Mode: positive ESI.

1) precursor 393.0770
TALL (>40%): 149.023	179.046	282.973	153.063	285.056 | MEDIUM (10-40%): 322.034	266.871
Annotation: Best ion formula, uncertain: C20H14ClN4O3+. A better scan would help confirm this. RT 3.2 min.

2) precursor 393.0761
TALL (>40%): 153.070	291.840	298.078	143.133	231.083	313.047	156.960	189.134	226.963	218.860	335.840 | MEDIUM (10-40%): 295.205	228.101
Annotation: Best ion formula, uncertain: C20H14ClN4O3+. A better scan would help confirm this. RT 3.3 min.

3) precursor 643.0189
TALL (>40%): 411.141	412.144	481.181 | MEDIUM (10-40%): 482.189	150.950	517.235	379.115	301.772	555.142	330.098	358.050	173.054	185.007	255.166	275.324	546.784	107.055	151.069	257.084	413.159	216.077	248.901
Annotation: Small ions: 173.054 C6H9N2O4+. RT 3.9 min.

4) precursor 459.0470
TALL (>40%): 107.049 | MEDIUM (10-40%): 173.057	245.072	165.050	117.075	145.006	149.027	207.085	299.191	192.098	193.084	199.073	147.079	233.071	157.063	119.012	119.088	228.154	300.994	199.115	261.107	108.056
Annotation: Candidate ion formulas, none certain: C20H20BrN4O2S+ 0.14. RT 4.0 min.

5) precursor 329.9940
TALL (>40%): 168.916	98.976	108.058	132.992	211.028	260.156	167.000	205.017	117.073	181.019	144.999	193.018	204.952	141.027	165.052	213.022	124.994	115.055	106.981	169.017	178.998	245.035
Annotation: Candidate ion formulas, none certain: C10H14KNO5PS+ 0.09. RT 4.0 min.

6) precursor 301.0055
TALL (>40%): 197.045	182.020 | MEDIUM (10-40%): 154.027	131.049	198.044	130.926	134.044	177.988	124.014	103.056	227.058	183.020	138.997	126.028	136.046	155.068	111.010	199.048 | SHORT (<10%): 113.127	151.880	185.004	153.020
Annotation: Candidate ion formulas, none certain: C9H9N4O4S2+ 0.19. RT 4.1 min.

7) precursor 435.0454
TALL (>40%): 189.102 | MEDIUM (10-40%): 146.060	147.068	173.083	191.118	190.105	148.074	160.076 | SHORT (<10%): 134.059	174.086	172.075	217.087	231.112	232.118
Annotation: Candidate ion formulas, none certain: C13H17N4O9P2+ 0.09. RT 4.2 min.

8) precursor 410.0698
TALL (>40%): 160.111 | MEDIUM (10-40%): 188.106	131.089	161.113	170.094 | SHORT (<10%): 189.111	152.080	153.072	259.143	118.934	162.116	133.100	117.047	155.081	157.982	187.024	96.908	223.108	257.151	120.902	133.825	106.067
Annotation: Candidate ion formulas, none certain: C16H19F2KN3O3S+ 0.18. RT 5.2 min.

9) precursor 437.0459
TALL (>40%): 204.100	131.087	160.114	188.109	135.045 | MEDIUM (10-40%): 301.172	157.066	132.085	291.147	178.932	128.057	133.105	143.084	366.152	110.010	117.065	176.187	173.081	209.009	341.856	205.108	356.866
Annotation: Candidate ion formulas, none certain: C18H17N2O7S2+ 0.09. RT 5.5 min.

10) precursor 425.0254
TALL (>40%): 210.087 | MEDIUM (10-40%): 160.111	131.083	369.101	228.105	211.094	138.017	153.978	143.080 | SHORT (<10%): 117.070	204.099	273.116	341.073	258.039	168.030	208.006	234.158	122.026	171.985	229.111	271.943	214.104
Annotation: Candidate ion formulas, none certain: C11H20KN2O9P2+ 0.52; C12H15ClN4O9P+ 0.14. The first would be C11H20N2O9P2 as [M+K]+. Assuming C11H20KN2O9P2+: fragment formulas: 168.030 C7H6NO4+, 160.111 C11H14N+, 143.080 C6H11N2O2+, 138.017 C6H4NO3+, 131.083 C5H11N2O2+, 122.026 C6H4NO2+, 117.070 C9H9+. RT 5.6 min.

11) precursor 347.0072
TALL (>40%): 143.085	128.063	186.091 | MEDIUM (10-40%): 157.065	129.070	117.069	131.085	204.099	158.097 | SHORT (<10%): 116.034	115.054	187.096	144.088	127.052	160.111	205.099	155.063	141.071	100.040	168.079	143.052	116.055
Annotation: Small ions: 116.034 C4H6NO3+, 100.040 C4H6NO2+. RT 5.6 min.

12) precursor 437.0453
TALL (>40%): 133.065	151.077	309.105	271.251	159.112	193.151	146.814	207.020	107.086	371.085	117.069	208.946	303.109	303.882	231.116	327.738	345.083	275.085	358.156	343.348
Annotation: Best ion formula, uncertain: C23H20Cl2NaOS+. This ion alone may not settle the call. RT 5.6 min.

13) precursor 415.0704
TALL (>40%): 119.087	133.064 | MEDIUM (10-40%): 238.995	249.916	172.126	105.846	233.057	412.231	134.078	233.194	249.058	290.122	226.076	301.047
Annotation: Best ion formula, uncertain: C23H21Cl2OS+. A better scan would help confirm this. RT 5.6 min.
Candidates for C23H20Cl2OS [M+H]+, with the chance of each: 0.34 Cc1ccc(C(=O)CC(Sc2ccc(Cl)cc2)c2ccc(Cl)cc2)cc1C; 0.66 none of these
Assigned peaks: 119.087 = C9H11+; 133.064 = C9H9O+; 301.047 = C17H14ClOS+ loss of C6H7Cl

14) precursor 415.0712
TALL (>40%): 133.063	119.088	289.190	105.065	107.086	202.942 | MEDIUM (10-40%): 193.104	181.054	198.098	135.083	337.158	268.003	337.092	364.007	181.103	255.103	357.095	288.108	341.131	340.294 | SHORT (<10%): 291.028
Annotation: Best ion formula, uncertain: C23H21Cl2OS+. A better scan would help confirm this. Some main peaks are unassigned, so the spectrum may be mixed. RT 5.7 min.

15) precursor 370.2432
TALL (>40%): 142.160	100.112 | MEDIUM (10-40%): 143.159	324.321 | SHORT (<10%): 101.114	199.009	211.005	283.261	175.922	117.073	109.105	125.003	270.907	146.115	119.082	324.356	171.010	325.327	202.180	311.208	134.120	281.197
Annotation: Small ions: 142.160 C9H20N+, 134.120 C6H16NO2+, 100.112 C6H14N+. RT 6.1 min.

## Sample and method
Acquired on: maXis
Study design: Spectral library of NIH Natural Product Library compounds, each acquired as a single pure compound at 10 µM in methanol by LC-MS/MS. There is no biological comparison; the runs serve as reference spectra.
Method: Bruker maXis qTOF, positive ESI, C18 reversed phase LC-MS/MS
Run type: standard
Project: NIH Natural Products Library
